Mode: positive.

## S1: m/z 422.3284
major: 81.070 [C6H9+],93.070 [C7H9+],107.086 [C8H11+],114.092 [C6H12NO+],145.102 [C11H13+],147.117 [C11H15+],159.117 [C12H15+],161.133 [C12H17+],199.149 [C15H19+],229.144 [C12H21O4+ (loss of C13H23N)],269.175 [C15H25O4+ (loss of C10H19N)],337.253 [C24H33O+ (loss of CH11NO3)],353.248,368.295 [C25H38NO+ (loss of 3 H2O)],369.243,371.259,386.306 [C25H40NO2+ (loss of 2 H2O)],387.254
ID: Tentative composition C25H44NO4+. Estimated probability 0.55. Elutes at 3.5 min.

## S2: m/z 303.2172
major: 121.102 [C9H13+ (loss of C7H18O5)],180.103,249.185 [C16H25O2+ (loss of 3 H2O)]
moderate: 81.070 [C6H9+],93.070 [C7H9+],95.086 [C7H11+],107.086 [C8H11+ (loss of C8H20O5)],109.102 [C8H13+ (loss of C8H18O5)],119.086 [C9H11+ (loss of C7H20O5)],124.076,133.102 [C10H13+ (loss of C6H18O5)],135.117 [C10H15+ (loss of C6H16O5)],147.118 [C11H15+ (loss of C5H16O5)],151.112 [C10H15O+ (loss of C6H16O4)],181.106,231.175 [C16H23O+ (loss of H8O4)],250.189,267.196 [C16H27O3+ (loss of 2 H2O)]
ID: Ion C16H31O5+, likely [M+H]+ of C16H30O5; structure open. Estimated probability 0.96. Elutes at 3.8 min.

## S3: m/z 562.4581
major: 72.081 [C4H10N+],100.076 [C5H10NO+],171.150 [C9H19N2O+],413.306,526.440 [C33H56N3O2+ (loss of 2 H2O)],544.450 [C33H58N3O3+ (loss of H2O)],562.459 [C33H60N3O4+ precursor]
moderate: 95.086 [C7H11+],123.117 [C9H15+],170.166 [C9H20N3+],188.177 [C9H22N3O+],393.316,396.327,414.338 [C27H44NO2+ (loss of C6H16N2O2)],429.301,431.317 [C27H43O4+ (loss of C6H17N3)],527.446 [C33H57N3O2+•],545.455
ID: [M+H]+ of C33H59N3O4; probably N-acetyl-spermidine-CDCA, CC(=O)NCCCCNCCCNC(=O)CCC(C)C1CCC2C3C(O)CC4CC(O)CCC4(C)C3CCC12C or a near isomer. Class: Steroids and steroid derivatives. Estimated probability 0.90. Elutes at 3.9 min.

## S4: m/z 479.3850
major: 72.081 [C4H10N+],126.023,479.385 [C28H51N2O4+ precursor]
moderate: 86.097 [C5H12N+],89.108 [C4H13N2+],159.117 [C12H15+],199.149 [C15H19+],208.064,209.133 [C16H17+],319.242,337.253,426.336,443.364 [C28H47N2O2+ (loss of 2 H2O)],444.345,461.375 [C28H49N2O3+ (loss of H2O)],462.268,462.356,463.361
ID: [M+H]+ of C28H50N2O4; probably Putrescine-CA, CC(CCC(=O)NCCCCN)C1CCC2C3C(O)CC4CC(O)CCC4(C)C3CC(O)C12C or a near isomer. Estimated probability 0.88. Elutes at 3.0 min.
Structure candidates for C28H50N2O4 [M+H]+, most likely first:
- CC(CCC(=O)NCCCCN)C1CCC2C3C(O)C(O)C4CC(O)CCC4(C)C3CCC12C (in silico): 0.12
- Putrescine-CA, CC(CCC(=O)NCCCCN)C1CCC2C3C(O)CC4CC(O)CCC4(C)C3CC(O)C12C: 0.03
- something else: 0.85

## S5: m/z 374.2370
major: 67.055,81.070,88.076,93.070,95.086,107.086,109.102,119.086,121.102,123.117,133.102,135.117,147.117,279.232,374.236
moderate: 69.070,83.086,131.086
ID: Formula candidates: C19H36NO4S+ 0.84. Top candidate: [M+H]+ of C19H35NO4S. Assuming C19H36NO4S+: assigned ions: 279.232 C18H31O2+, 147.117 C11H15+, 135.117 C10H15+, 133.102 C10H13+, 131.086 C10H11+, 123.117 C9H15+, 121.102 C9H13+, 119.086 C9H11+, 109.102 C8H13+, 107.086 C8H11+, 95.086 C7H11+, 93.070 C7H9+, 88.076 C4H10NO+, 83.086 C6H11+, 81.070 C6H9+, 69.070 C5H9+, 67.055 C5H7+. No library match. Elutes at 3.3 min.

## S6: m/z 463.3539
major: 86.097 [C5H12N+],446.327 [C27H44NO4+ (loss of NH3)],447.330,448.343,463.354 [C27H47N2O4+ precursor]
moderate: 70.066 [C4H8N+],72.081 [C4H10N+],81.070 [C6H9+],84.081 [C5H10N+],93.070 [C7H9+],107.086 [C8H11+],109.102 [C8H13+],110.072,112.076 [C6H10NO+],120.081 [C8H10N+],126.023,410.306 [C27H40NO2+ (loss of 2 H2O + NH3)],428.316
ID: Ion C27H47N2O4+, likely [M+NH4]+ of C27H43NO4; structure open. Estimated probability 0.73. Elutes at 3.2 min.

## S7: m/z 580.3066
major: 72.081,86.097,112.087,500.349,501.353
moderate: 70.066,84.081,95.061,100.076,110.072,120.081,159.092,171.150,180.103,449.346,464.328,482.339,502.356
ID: Mass differences fit SO3 to 500.349. Low-mass fragments fit 171.150 C9H19N2O+, 159.092 C10H11N2+, 120.081 C8H10N+, 112.087 C5H10N3+, 110.072 C5H8N3+, 100.076 C5H10NO+, 95.061 C5H7N2+, 86.097 C5H12N+, 84.081 C5H10N+, 72.081 C4H10N+, 70.066 C4H8N+. No confident formula. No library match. Elutes at 3.2 min.

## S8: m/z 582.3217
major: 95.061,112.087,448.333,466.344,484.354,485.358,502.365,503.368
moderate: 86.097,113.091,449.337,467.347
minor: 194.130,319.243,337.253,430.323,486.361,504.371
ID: Mass differences fit SO3 to 502.365. Low-mass fragments fit 112.087 C5H10N3+, 95.061 C5H7N2+, 86.097 C5H12N+. No confident formula. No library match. Elutes at 3.3 min.

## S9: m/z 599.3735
major: 501.406 [C31H53N2O3+ (loss of H2O4S)],502.409,519.418 [C31H55N2O4+ (loss of SO3)],520.422
moderate: 86.097 [C5H12N+],112.076 [C6H10NO+],149.060 [C9H9O2+],301.108,329.103 [C18H17O6+],412.322 [C27H42NO2+ (loss of C4H13NO5S)],430.333 [C27H44NO3+ (loss of C4H11NO4S)],483.396
minor: 70.066 [C4H8N+],137.060,394.311,413.325,448.344,547.163
ID: Ion C31H55N2O7S+, likely [M+H]+ of C31H54N2O7S; structure open. Estimated probability 0.72. Elutes at 3.4 min.

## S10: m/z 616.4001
major: 72.081 [C4H10N+],86.097 [C5H12N+],148.005,518.434 [C31H56N3O3+ (loss of H2O4S)],519.440,536.445 [C31H58N3O4+ (loss of SO3)],537.448
moderate: 70.066 [C4H8N+],84.081 [C5H10N+],120.081 [C8H10N+],337.253,338.257 [C19H34N2O3+•],395.257 [C21H35N2O5+],412.322,465.269,501.407,502.261 [C23H40N3O7S+ (loss of C8H18)],520.273
ID: Ion C31H58N3O7S+, likely [M+H]+ of C31H57N3O7S; structure open. A better scan would help confirm this. Estimated probability 0.79. Elutes at 3.2 min.
Structure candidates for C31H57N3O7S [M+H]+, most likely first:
- CC(CCC(=O)NCCCCNCCCN)C1CCC2C3C(O)CC4CC(OS(=O)(=O)O)CCC4(C)C3CC(O)C12C (in silico): 0.05
- CC(CCC(=O)NCCCNCCCCN)C1CCC2C3C(O)CC4CC(OS(=O)(=O)O)CCC4(C)C3CC(O)C12C (in silico): 0.05
- something else: 0.90

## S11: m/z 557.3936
major: 86.097 [C5H12N+],126.023,557.393 [C31H54N2NaO5+ precursor]
moderate: 70.066 [C4H8N+],72.081 [C4H10N+],95.086 [C7H11+],107.086 [C8H11+],109.102 [C8H13+],119.086 [C9H11+],120.081 [C8H10N+],133.102 [C10H13+],145.102 [C11H13+],159.117 [C12H15+],161.097 [C11H13O+],161.133 [C12H17+],355.264 [C24H35O2+],373.275 [C24H37O3+ (loss of C7H17N2NaO2)],504.314
ID: Ion C31H54N2NaO5+, likely [M+Na]+ of C31H54N2O5; structure open. This ion alone may not settle the call. Estimated probability 0.87. Elutes at 3.6 min.

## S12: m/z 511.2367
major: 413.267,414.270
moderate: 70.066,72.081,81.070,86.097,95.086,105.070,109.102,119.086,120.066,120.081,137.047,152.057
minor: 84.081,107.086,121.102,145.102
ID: Low-mass fragments fit 137.047 C5H5N4O+, 120.081 C8H10N+, 120.066 C4H10NO3+, 119.086 C9H11+, 109.102 C8H13+, 105.070 C8H9+, 95.086 C7H11+, 86.097 C5H12N+, 81.070 C6H9+, 72.081 C4H10N+, 70.066 C4H8N+. No confident formula. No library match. Elutes at 3.7 min.

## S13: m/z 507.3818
major: 100.076 [C5H10NO+],117.103 [C5H13N2O+],471.359 [C29H47N2O3+ (loss of 2 H2O)]
moderate: 70.066 [C4H8N+],81.070 [C6H9+],84.081 [C5H10N+],86.097 [C5H12N+],95.086 [C7H11+],99.092 [C5H11N2+],105.070 [C8H9+],107.086 [C8H11+],121.102 [C9H13+],159.117 [C12H15+],206.082 [C11H12NO3+],355.082,374.278,472.362,507.381 [C29H51N2O5+ precursor]
ID: Ion C29H51N2O5+, likely [M+H]+ of C29H50N2O5; structure open. Class: Steroids and steroid derivatives. Estimated probability 0.76. Elutes at 3.4 min.
Structure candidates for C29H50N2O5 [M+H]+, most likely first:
- CC(=O)NCCCNC(=O)CCC(C)C1CCC2C3C(O)C(O)C4CC(O)CCC4(C)C3CCC12C (in silico): 0.14
- something else: 0.86

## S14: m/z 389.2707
major: 81.070 [C6H9+],93.070 [C7H9+],95.086 [C7H11+],105.070 [C8H9+],107.086 [C8H11+],119.086 [C9H11+],121.102 [C9H13+],133.102 [C10H13+],135.117 [C10H15+],145.102 [C11H13+],147.117 [C11H15+],159.117 [C12H15+],161.133 [C12H17+],353.248 [C24H33O2+ (loss of 2 H2O)],355.264,371.259 [C24H35O3+ (loss of H2O)],373.274
moderate: 157.102 [C12H13+]
ID: The ion is C24H37O4+. Estimated probability 1.00. Elutes at 3.8 min.

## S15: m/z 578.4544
major: 72.081 [C4H10N+],86.097 [C5H12N+],100.076 [C5H10NO+],448.343 [C27H46NO4+ (loss of C6H14N2O)],482.339,578.454 [C33H60N3O5+ precursor]
moderate: 70.066 [C4H8N+],95.061 [C5H7N2+],112.087 [C5H10N3+],114.092 [C6H12NO+],120.081 [C8H10N+],171.150 [C9H19N2O+],188.176 [C9H22N3O+],430.333 [C27H44NO3+ (loss of C6H16N2O2)],449.346,464.328,500.349,542.434 [C33H56N3O3+ (loss of 2 H2O)]
ID: Ion C33H60N3O5+, likely [M+H]+ of C33H59N3O5; structure open. Estimated probability 0.80. Elutes at 3.1 min.
Structure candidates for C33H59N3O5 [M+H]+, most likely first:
- CC(=O)NCCCCNCCCNC(=O)CCC(C)C1CCC2C3C(O)C(O)C4CC(O)CCC4(C)C3CCC12C: 0.39
- something else: 0.61

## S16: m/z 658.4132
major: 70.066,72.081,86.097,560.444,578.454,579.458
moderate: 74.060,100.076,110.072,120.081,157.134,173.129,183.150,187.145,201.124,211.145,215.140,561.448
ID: Low-mass fragments fit 173.129 C8H17N2O2+, 157.134 C8H17N2O+, 120.081 C8H10N+, 110.072 C5H8N3+, 100.076 C5H10NO+, 86.097 C5H12N+, 74.060 C3H8NO+, 72.081 C4H10N+, 70.066 C4H8N+. No confident formula. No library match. Elutes at 3.3 min.

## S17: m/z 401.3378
major: 72.081 [C4H10N+],228.048,401.338 [C22H45N2O4+ precursor]
moderate: 67.055 [C5H7+],70.066 [C4H8N+],73.065 [C4H9O+],81.070 [C6H9+],85.029 [C4H5O2+],93.070 [C7H9+],95.086 [C7H11+],107.086 [C8H11+],109.102 [C8H13+],121.102 [C9H13+],274.054,348.291 [C22H38NO2+ (loss of 2 H2O + NH3)],365.318 [C22H41N2O2+ (loss of 2 H2O)],366.301 [C22H40NO3+ (loss of H2O + NH3)],383.328 [C22H43N2O3+ (loss of H2O)]
ID: Ion C22H45N2O4+, likely [M+H]+ of C22H44N2O4; structure open. Estimated probability 0.81. Elutes at 3.6 min.

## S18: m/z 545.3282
major: 394.311,412.321,429.348,447.359 [C27H47N2O3+ (loss of H2O4S)],448.363
moderate: 112.076 [C6H10NO+],114.092 [C6H12NO+],319.243,395.315,411.338,413.325,430.331,430.352,465.369 [C27H49N2O4+ (loss of SO3)]
minor: 58.066 [C3H8N+],75.092 [C3H11N2+],337.253,466.373
ID: Ion C27H49N2O7S+, likely [M+H]+ of C27H48N2O7S; structure open. Estimated probability 0.89. Elutes at 3.2 min.
Structure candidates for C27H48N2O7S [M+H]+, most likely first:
- CC(CCC(=O)NCCCN)C1CCC2C3C(O)CC4CC(OS(=O)(=O)O)CCC4(C)C3CC(O)C12C (in silico): 0.17
- CC(CCC(=O)NCCCN)C1CCC2C3C(OS(=O)(=O)O)CC4CC(O)CCC4(C)C3CC(O)C12C (in silico): 0.04
- something else: 0.79

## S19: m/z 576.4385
major: 72.081 [C4H10N+],86.097 [C5H12N+],100.076 [C5H10NO+],171.150 [C9H19N2O+],446.327 [C27H44NO4+ (loss of C6H14N2O)],558.428 [C33H56N3O4+ (loss of H2O)],576.439 [C33H58N3O5+ precursor]
moderate: 70.066 [C4H8N+],84.081 [C5H10N+],114.092 [C6H12NO+],120.081 [C8H10N+],170.166 [C9H20N3+],188.177 [C9H22N3O+],337.254,428.317 [C27H42NO3+ (loss of C6H16N2O2)],436.224,447.331,559.436 [C33H57N3O4+•]
ID: Ion C33H58N3O5+, likely [M+H]+ of C33H57N3O5; structure open. Estimated probability 0.73. Elutes at 3.3 min.
Structure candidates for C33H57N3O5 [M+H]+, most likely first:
- CC(=O)NCCCCNCCCNC(=O)CCC(C)C1CCC2C3C(O)CC4CC(O)CCC4(C)C3CC(=O)C12C (in silico): 0.12
- CC(=O)NCCCNCCCCNC(=O)CCC(C)C1CCC2C3C(O)CC4CC(O)CCC4(C)C3CC(=O)C12C (in silico): 0.03
- something else: 0.85

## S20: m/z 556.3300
major: 81.070 [C6H9+],86.097 [C5H12N+],95.086 [C7H11+],126.022 [C2H8NO3S+],159.117 [C12H15+],253.195 [C19H25+],269.190 [C19H25O+],377.284 [C27H37O+ (loss of C2H13NO6S)],459.395,502.301 [C29H44NO4S+ (loss of 3 H2O)]
moderate: 109.102 [C8H13+],121.102 [C9H13+],145.102 [C11H13+],147.117 [C11H15+],161.133 [C12H17+],355.264 [C24H35O2+],395.295 [C27H39O2+ (loss of C2H11NO5S)],520.310 [C29H46NO5S+ (loss of 2 H2O)]
ID: Ion C29H50NO7S+, likely [M+H]+ of C29H49NO7S; structure open. Estimated probability 0.71. Elutes at 3.7 min.

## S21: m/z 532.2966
major: 62.061 [C2H8NO+],144.103 [C7H14NO2+],337.253 [C24H33O+ (loss of C2H13NO7S)],398.306,399.309,416.317
moderate: 126.023 [C2H8NO3S+],159.117 [C12H15+],199.149 [C15H19+],209.133 [C16H17+],213.165 [C16H21+],227.143 [C16H19O+],227.180 [C17H23+],319.243 [C24H31+],338.257,417.320,434.327 [C26H44NO4+ (loss of H2O4S)],462.268
ID: The ion is C26H46NO8S+. Estimated probability 1.00. Elutes at 3.3 min.

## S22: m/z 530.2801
major: 62.061 [C2H8NO+],86.097 [C5H12N+],126.022 [C2H8NO3S+],335.238 [C24H31O+ (loss of C2H13NO7S)],353.248 [C24H33O2+ (loss of C2H11NO6S)],396.290,414.301,450.322 [C26H44NO5+ (loss of SO3)],478.263
moderate: 144.103 [C7H14NO2+],209.133 [C16H17+],227.143 [C16H19O+],317.227 [C24H29+],336.241,415.305,432.312 [C26H42NO4+ (loss of H2O4S)],460.252,496.274
ID: Tentative composition C26H44NO8S+. Estimated probability 0.70. Elutes at 3.2 min.

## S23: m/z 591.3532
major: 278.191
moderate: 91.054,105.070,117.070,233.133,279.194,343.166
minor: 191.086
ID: Low-mass fragments fit 117.070 C9H9+, 105.070 C8H9+, 91.054 C7H7+. No confident formula. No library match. Elutes at 3.8 min.

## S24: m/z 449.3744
major: 414.337 [C27H44NO2+ (loss of H2O + NH3)],415.342,431.364 [C27H47N2O2+ (loss of H2O)],432.347,433.352,449.375 [C27H49N2O3+ precursor]
moderate: 81.070 [C6H9+],86.097 [C5H12N+],95.086 [C7H11+],107.086 [C8H11+],110.072,112.076 [C6H10NO+],119.086 [C9H11+],121.102 [C9H13+],145.102 [C11H13+],147.118 [C11H15+],156.077,159.117 [C12H15+]
ID: Ion C27H49N2O3+, likely [M+NH4]+ of C27H45NO3; structure open. Estimated probability 0.82. Elutes at 3.4 min.
Structure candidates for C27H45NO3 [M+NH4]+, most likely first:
- CC(CCC(=O)NC1CC1)C1CCC2C3CC(O)C4CC(O)CCC4(C)C3CCC12C (in silico): 0.06
- CC(CCC(=O)NC1CC1)C1CCC2C3C(O)CC4CC(O)CCC4(C)C3CCC12C: 0.04
- CC(C)NC(=O)CCC(C)C1CCC2C3CCC4CC(=O)CCC4(C)C3CC(O)C12C: 0.03
- something else: 0.87

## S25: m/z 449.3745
major: 355.264,396.327 [C27H42NO+ (loss of 2 H2O + NH3)],414.337 [C27H44NO2+ (loss of H2O + NH3)],431.364 [C27H47N2O2+ (loss of H2O)],449.375 [C27H49N2O3+ precursor]
moderate: 81.070 [C6H9+],112.076 [C6H10NO+],147.117 [C11H15+],159.117 [C12H15+],161.133 [C12H17+],173.133 [C13H17+],337.253,356.267,373.274,397.330,413.353 [C27H45N2O+ (loss of 2 H2O)],415.341,432.368
ID: Ion C27H49N2O3+, likely [M+H]+ of C27H48N2O3; structure open. Class: Steroids and steroid derivatives. Estimated probability 0.78. Elutes at 3.9 min.
Structure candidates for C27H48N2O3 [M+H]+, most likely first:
- CC(CCC(=O)NCCCN)C1CCC2C3CCC4CC(O)CCC4(C)C3CC(O)C12C (in silico): 0.05
- CC(CCC(=O)NCCCN)C1CCC2C3CC(O)C4CC(O)CCC4(C)C3CCC12C (in silico): 0.05
- something else: 0.90

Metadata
Species: Mus musculus
Acquired on: Q-Exactive
Study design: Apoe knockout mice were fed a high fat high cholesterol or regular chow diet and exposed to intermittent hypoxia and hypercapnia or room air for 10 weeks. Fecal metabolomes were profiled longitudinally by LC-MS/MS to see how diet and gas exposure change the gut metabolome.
Preparation in this study: Fecal extracts analysed on Vanquish UHPLC with Q Exactive MS, Kinetex C18 column (50x2 mm, 1.7 um); features detected with MZmine 4.2 and feature-based molecular networking.
Material: feces
Genotype: Apoe knockout
Project: ApoEKO IHC mousegut
